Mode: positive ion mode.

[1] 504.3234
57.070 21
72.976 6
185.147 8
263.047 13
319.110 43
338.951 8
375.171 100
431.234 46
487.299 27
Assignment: Tentatively CC(C)(C)c1cc2c(c(C(C)(C)C)c1)OP(=O)(O)Oc1c(cc(C(C)(C)C)cc1C(C)(C)C)C2 (C29H43O4P, [M+NH4]+). Estimated probability 0.62. Eluted at 439 s.
Ranked candidates for C29H43O4P [M+NH4]+: CC(C)(C)c1cc2c(c(C(C)(C)C)c1)OP(=O)(O)Oc1c(cc(C(C)(C)C)cc1C(C)(C)C)C2, p=0.62; other, p=0.38
Peak assignments: 57.070 C4H9+; 263.047 C13H12O4P+; 319.110 C17H20O4P+ (loss of C12H27N); 375.171 C21H28O4P+ (loss of C8H19N); 431.234 C25H36O4P+ (loss of C4H11N)

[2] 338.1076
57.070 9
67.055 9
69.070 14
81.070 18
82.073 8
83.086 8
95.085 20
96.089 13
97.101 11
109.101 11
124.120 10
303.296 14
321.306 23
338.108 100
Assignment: Ion formula probably C18H18NaO5+. The selected precursor is its M+1 isotope peak. Estimated probability 0.53. Eluted at 440 s.

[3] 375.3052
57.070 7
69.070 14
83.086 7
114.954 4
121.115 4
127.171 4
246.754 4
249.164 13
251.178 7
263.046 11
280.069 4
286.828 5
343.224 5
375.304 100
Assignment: The ion is C28H39+. This scan alone may not settle the call. Eluted at 443 s.

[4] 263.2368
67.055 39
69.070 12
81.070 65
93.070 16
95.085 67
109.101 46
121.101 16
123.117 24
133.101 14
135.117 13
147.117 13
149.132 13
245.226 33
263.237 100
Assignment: The ion is C18H31O+. Estimated probability 1.00. Eluted at 443 s.
Peak assignments: 67.055 C5H7+ (loss of C13H24O); 69.070 C5H9+ (loss of C13H22O); 81.070 C6H9+ (loss of C12H22O); 93.070 C7H9+ (loss of C11H22O); 95.085 C7H11+ (loss of C11H20O); 109.101 C8H13+ (loss of C10H18O); 121.101 C9H13+ (loss of C9H18O); 123.117 C9H15+ (loss of C9H16O); 133.101 C10H13+ (loss of C8H18O); 135.117 C10H15+ (loss of C8H16O); 147.117 C11H15+ (loss of C7H16O); 149.132 C11H17+ (loss of C7H14O); 245.226 C18H29+ (loss of H2O); 263.237 C18H31O+ precursor

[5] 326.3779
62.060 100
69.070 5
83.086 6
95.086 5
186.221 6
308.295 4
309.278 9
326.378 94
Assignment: Ion formula probably C22H48N+. This spectrum alone may not be enough to confirm it. Eluted at 450 s.

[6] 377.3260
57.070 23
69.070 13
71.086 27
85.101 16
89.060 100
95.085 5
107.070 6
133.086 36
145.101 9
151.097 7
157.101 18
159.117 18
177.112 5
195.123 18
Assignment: Ranked ion formulas (unconfirmed): C21H45O5+, score 0.82. If right, neutral C21H44O5, [M+H]+. Under C21H45O5+: fragments: 195.123 C8H19O5+, 159.117 C12H15+, 151.097 C6H15O4+, 145.101 C11H13+, 107.070 C4H11O3+, 95.085 C7H11+, 85.101 C6H13+, 71.086 C5H11+, 69.070 C5H9+, 57.070 C4H9+. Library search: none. Eluted at 455 s.

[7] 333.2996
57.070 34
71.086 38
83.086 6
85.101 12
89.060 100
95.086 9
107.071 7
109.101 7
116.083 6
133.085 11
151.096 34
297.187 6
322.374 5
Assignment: Tentatively 2-[2-(2-tridecoxyethoxy)ethoxy]ethanol, CCCCCCCCCCCCCOCCOCCOCCO or a related isomer (C19H40O4, [M+H]+). Class: Organooxygen compounds. Estimated probability 0.63. Eluted at 456 s.
Ranked candidates for C19H40O4 [M+H]+: 2-[2-(2-tridecoxyethoxy)ethoxy]ethanol, CCCCCCCCCCCCCOCCOCCOCCO, p=0.63; 2-[2-[2-(11-methyldodecoxy)ethoxy]ethoxy]ethanol, CC(C)CCCCCCCCCCOCCOCCOCCO, p=0.04; other, p=0.33
Peak assignments: 57.070 C4H9+; 71.086 C5H11+; 83.086 C6H11+; 85.101 C6H13+; 95.086 C7H11+; 107.071 C4H11O3+; 109.101 C8H13+; 151.096 C6H15O4+ (loss of C13H26)

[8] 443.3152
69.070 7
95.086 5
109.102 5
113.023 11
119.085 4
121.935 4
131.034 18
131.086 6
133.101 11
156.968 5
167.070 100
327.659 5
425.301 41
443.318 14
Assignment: Tentatively C=C1CCC2C(C)(CCC=C(C)C)C(O)CCC2(C)C1Cc1c(OC)oc(C)c(C)c1=O (C28H42O4, [M+H]+). Estimated probability 0.65. Eluted at 459 s.
Ranked candidates for C28H42O4 [M+H]+: C=C1CCC2C(C)(CCC=C(C)C)C(O)CCC2(C)C1Cc1c(OC)oc(C)c(C)c1=O, p=0.65; other, p=0.35
Peak assignments: 69.070 C5H9+; 95.086 C7H11+; 109.102 C8H13+; 113.023 C5H5O3+; 119.085 C9H11+; 131.034 C5H7O4+; 131.086 C10H11+; 133.101 C10H13+; 167.070 C9H11O3+; 443.318 C28H43O4+ precursor

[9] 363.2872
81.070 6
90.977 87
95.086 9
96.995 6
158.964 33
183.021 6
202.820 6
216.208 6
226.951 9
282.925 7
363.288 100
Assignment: By mass alone: 95.086 C7H11+, 81.070 C6H9+. Formula: undetermined. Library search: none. Eluted at 461 s.

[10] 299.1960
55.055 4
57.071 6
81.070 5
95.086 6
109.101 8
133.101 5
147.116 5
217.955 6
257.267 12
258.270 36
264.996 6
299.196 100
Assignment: By mass alone: 133.101 C10H13+, 109.101 C8H13+, 95.086 C7H11+, 81.070 C6H9+, 55.055 C4H7+. Formula: undetermined. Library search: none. Eluted at 462 s.

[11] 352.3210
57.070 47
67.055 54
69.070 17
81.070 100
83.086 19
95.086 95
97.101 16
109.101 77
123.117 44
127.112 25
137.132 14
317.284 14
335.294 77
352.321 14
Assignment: Tentatively the lipid FA 22:3 (C22H38O2, [M+NH4]+). Estimated probability 0.51. Eluted at 466 s.
Peak assignments: 57.070 C4H9+; 67.055 C5H7+; 69.070 C5H9+; 81.070 C6H9+; 83.086 C6H11+; 95.086 C7H11+; 97.101 C7H13+; 109.101 C8H13+; 123.117 C9H15+; 127.112 C8H15O+; 137.132 C10H17+; 317.284 C22H37O+ (loss of H2O + NH3); 335.294 C22H39O2+ (loss of NH3); 352.321 C22H42NO2+ precursor

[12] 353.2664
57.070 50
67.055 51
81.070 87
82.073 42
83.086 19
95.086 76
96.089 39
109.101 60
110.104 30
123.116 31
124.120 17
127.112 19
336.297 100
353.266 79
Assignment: Ion formula probably C19H38NaO4+. Estimated probability 0.52. Eluted at 466 s.
Peak assignments: 57.070 C4H9+; 67.055 C5H7+; 81.070 C6H9+; 83.086 C6H11+; 95.086 C7H11+; 109.101 C8H13+; 123.116 C9H15+; 127.112 C8H15O+; 353.266 C19H38NaO4+ precursor

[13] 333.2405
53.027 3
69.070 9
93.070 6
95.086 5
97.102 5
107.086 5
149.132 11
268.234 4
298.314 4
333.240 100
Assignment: Ion formula probably C19H34NaO3+. Another ion of the same compound would help confirm this. Estimated probability 0.71. Eluted at 468 s.
Peak assignments: 69.070 C5H9+; 93.070 C7H9+; 95.086 C7H11+; 97.102 C7H13+; 107.086 C8H11+; 149.132 C11H17+ (loss of C8H17NaO3); 333.240 C19H34NaO3+ precursor

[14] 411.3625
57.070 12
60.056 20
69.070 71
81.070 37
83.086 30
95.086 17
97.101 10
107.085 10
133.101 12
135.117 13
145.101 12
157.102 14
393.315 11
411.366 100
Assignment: Ranked ion formulas (unconfirmed): C29H47O+, score 0.81. Under C29H47O+: assigned ions: 157.102 C12H13+, 145.101 C11H13+, 135.117 C10H15+, 133.101 C10H13+, 107.085 C8H11+, 97.101 C7H13+, 95.086 C7H11+, 83.086 C6H11+, 81.070 C6H9+, 69.070 C5H9+, 57.070 C4H9+. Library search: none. Eluted at 469 s.

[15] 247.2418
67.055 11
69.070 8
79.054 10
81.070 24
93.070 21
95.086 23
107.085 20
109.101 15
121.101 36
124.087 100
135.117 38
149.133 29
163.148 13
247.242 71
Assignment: The ion is C18H31+. Estimated probability 1.00. Eluted at 469 s.
Ranked candidates: octadeca-7,9,12-trien-6-ol, CCCCCC=CCC=CC=CC(O)CCCCC as [M+H-H2O]+, p=0.16; octadeca-9,12,15-trien-8-ol, CCC=CCC=CCC=CC(O)CCCCCCC as [M+H-H2O]+, p=0.08; octadeca-3,6,9,12-tetraene, CCC=CCC=CCC=CCC=CCCCCC as [M+H]+, p=0.06; other, p=0.70
Peak assignments: 67.055 C5H7+ (loss of C13H24); 69.070 C5H9+ (loss of C13H22); 79.054 C6H7+ (loss of C12H24); 81.070 C6H9+ (loss of C12H22); 93.070 C7H9+ (loss of C11H22); 95.086 C7H11+ (loss of C11H20); 107.085 C8H11+ (loss of C10H20); 109.101 C8H13+ (loss of C10H18); 121.101 C9H13+ (loss of C9H18); 135.117 C10H15+ (loss of C8H16); 149.133 C11H17+ (loss of C7H14); 163.148 C12H19+ (loss of C6H12); 247.242 C18H31+ precursor

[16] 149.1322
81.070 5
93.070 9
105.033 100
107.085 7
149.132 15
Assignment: The ion is C11H17+. May be an in-source fragment. Eluted at 471 s.

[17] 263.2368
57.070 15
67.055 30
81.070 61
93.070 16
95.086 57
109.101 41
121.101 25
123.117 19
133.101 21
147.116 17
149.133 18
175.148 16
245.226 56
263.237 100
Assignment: The ion is C18H31O+. Class: Fatty Acyls. Estimated probability 1.00. Eluted at 476 s.
Peak assignments: 57.070 C4H9+; 67.055 C5H7+ (loss of C13H24O); 81.070 C6H9+ (loss of C12H22O); 93.070 C7H9+ (loss of C11H22O); 95.086 C7H11+ (loss of C11H20O); 109.101 C8H13+ (loss of C10H18O); 121.101 C9H13+ (loss of C9H18O); 123.117 C9H15+ (loss of C9H16O); 133.101 C10H13+ (loss of C8H18O); 147.116 C11H15+ (loss of C7H16O); 149.133 C11H17+ (loss of C7H14O); 175.148 C13H19+ (loss of C5H12O); 245.226 C18H29+ (loss of H2O); 263.237 C18H31O+ precursor

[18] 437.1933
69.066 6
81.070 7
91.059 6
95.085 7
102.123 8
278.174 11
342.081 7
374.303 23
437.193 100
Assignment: By mass alone: 95.085 C7H11+, 81.070 C6H9+. Formula: undetermined. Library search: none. Eluted at 477 s.

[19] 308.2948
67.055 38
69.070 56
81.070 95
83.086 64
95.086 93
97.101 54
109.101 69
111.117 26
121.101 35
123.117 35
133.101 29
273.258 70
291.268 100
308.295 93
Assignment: Tentatively the lipid FA 20:2 amide (C20H37NO, [M+H]+). Estimated probability 0.59. Eluted at 483 s.
Peak assignments: 67.055 C5H7+; 69.070 C5H9+; 81.070 C6H9+; 83.086 C6H11+; 95.086 C7H11+; 97.101 C7H13+; 109.101 C8H13+ (loss of C12H25NO); 111.117 C8H15+ (loss of C12H23NO); 121.101 C9H13+ (loss of C11H25NO); 123.117 C9H15+ (loss of C11H23NO); 133.101 C10H13+ (loss of C10H25NO); 273.258 C20H33+ (loss of H2O + NH3); 291.268 C20H35O+ (loss of NH3); 308.295 C20H38NO+ precursor

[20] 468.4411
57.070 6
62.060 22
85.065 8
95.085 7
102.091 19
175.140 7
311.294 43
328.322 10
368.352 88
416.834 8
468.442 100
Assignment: [M+H]+ of C29H57NO3; probably CCCCCCCCCCCCCCCCCC(=O)OCCN1C(C)(C)CC(O)CC1(C)C or a near isomer. Class: Fatty Acyls. Estimated probability 0.71. Eluted at 486 s.
Ranked candidates for C29H57NO3 [M+H]+: CCCCCCCCCCCCCCCCCC(=O)OCCN1C(C)(C)CC(O)CC1(C)C, p=0.71; other, p=0.29
Peak assignments: 57.070 C4H9+; 62.060 C2H8NO+; 85.065 C5H9O+; 95.085 C7H11+; 102.091 C5H12NO+; 311.294 C20H39O2+ (loss of C9H19NO); 368.352 C23H46NO2+ (loss of C6H12O); 468.442 C29H58NO3+ precursor

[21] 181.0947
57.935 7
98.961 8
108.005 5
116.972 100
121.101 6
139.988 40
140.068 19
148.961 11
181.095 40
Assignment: Ion formula probably C7H14N2NaO2+. Some main peaks are unassigned, so the spectrum may be mixed. Eluted at 487 s.

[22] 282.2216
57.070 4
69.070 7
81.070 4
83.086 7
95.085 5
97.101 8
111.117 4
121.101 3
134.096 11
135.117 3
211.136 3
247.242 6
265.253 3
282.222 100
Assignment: Ion formula probably C20H28N+. Estimated probability 0.81. Eluted at 489 s.
Peak assignments: 57.070 C4H9+; 69.070 C5H9+; 81.070 C6H9+; 83.086 C6H11+ (loss of C14H17N); 95.085 C7H11+ (loss of C13H17N); 97.101 C7H13+ (loss of C13H15N); 111.117 C8H15+ (loss of C12H13N); 121.101 C9H13+ (loss of C11H15N); 134.096 C9H12N+ (loss of C11H16); 135.117 C10H15+ (loss of C10H13N); 211.136 C15H17N+•; 282.222 C20H28N+ precursor

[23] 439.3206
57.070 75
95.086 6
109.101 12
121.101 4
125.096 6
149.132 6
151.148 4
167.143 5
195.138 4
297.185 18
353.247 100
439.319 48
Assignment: C29H43O3+; most likely C29H42O3 as [M+H]+. No structure assigned. Estimated probability 0.75. Eluted at 490 s.
Peak assignments: 57.070 C4H9+; 95.086 C7H11+; 109.101 C8H13+; 121.101 C9H13+; 125.096 C8H13O+; 149.132 C11H17+; 151.148 C11H19+; 167.143 C11H19O+; 195.138 C12H19O2+; 297.185 C20H25O2+ (loss of C9H18O); 353.247 C24H33O2+ (loss of C5H10O); 439.319 C29H43O3+ precursor

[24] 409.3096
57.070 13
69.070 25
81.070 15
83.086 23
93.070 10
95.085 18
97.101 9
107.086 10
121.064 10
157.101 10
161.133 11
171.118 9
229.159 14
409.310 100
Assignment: The ion is C28H41O2+. This scan alone may not settle the call. Estimated probability 0.94. Eluted at 490 s.
Peak assignments: 57.070 C4H9+; 69.070 C5H9+; 81.070 C6H9+; 83.086 C6H11+; 93.070 C7H9+; 95.085 C7H11+; 97.101 C7H13+; 107.086 C8H11+; 121.064 C8H9O+; 157.101 C12H13+; 161.133 C12H17+; 171.118 C13H15+; 229.159 C16H21O+ (loss of C12H20O); 409.310 C28H41O2+ precursor

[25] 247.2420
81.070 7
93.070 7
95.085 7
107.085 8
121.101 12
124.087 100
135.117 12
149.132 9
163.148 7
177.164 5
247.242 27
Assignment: The ion is C18H31+. Some main peaks are unassigned, so the spectrum may be mixed. Eluted at 504 s.

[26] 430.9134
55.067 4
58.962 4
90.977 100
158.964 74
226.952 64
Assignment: Likely salt cluster ion: C6H6O12Na7+. Estimated probability 0.84. Eluted at 513 s.

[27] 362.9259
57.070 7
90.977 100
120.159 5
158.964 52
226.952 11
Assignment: Likely salt cluster ion: C5H5O10Na6+. Estimated probability 0.94. Eluted at 513 s.

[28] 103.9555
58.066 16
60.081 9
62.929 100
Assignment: Formula: undetermined. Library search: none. Eluted at 514 s.

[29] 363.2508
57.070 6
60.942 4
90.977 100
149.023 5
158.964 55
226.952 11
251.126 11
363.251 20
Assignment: The ion is C20H36NaO4+. Some main peaks are unassigned, so the spectrum may be mixed. Eluted at 520 s.

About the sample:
Source given for the study: environmental samples
Instrument: Q Exactive
Run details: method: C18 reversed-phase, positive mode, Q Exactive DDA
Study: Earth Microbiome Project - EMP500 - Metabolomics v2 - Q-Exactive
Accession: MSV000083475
